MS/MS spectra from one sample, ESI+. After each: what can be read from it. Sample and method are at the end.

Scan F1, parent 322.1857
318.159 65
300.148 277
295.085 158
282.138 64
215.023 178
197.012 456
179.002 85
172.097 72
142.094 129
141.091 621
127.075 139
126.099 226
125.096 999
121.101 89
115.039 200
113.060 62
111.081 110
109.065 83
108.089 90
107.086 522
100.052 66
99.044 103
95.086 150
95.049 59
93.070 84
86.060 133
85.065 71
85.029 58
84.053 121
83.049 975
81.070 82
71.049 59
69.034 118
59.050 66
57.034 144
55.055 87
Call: Likely formula C14H24O7 ([M+NH4]+, ion C14H28NO7+). A better scan would help confirm this. Retention 3.0 min.

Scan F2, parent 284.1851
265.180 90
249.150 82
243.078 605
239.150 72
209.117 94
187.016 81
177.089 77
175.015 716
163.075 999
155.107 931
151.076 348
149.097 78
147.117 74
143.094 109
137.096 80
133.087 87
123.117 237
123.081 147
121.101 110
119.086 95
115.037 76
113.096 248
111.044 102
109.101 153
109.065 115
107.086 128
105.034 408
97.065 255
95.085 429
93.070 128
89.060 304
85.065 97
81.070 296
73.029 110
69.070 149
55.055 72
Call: Tentative composition C15H26NO4+. Retention 3.0 min.

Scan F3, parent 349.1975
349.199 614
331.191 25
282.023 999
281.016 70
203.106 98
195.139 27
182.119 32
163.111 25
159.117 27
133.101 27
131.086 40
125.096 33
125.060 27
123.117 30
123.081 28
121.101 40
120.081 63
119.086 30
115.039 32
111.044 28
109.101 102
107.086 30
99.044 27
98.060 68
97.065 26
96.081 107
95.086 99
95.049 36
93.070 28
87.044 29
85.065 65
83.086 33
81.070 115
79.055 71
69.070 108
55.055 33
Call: Tentative composition C18H30NaO5+. Another ion of the same compound would help confirm this. Much of the strong signal is not assigned to this ion. Retention 3.0 min.

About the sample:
Source given for the study: environmental samples
MS platform: Q Exactive
Preparation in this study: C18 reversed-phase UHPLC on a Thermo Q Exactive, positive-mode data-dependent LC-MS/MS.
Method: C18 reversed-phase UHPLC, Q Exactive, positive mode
Title: EMP 500 Metabolomics
Tags: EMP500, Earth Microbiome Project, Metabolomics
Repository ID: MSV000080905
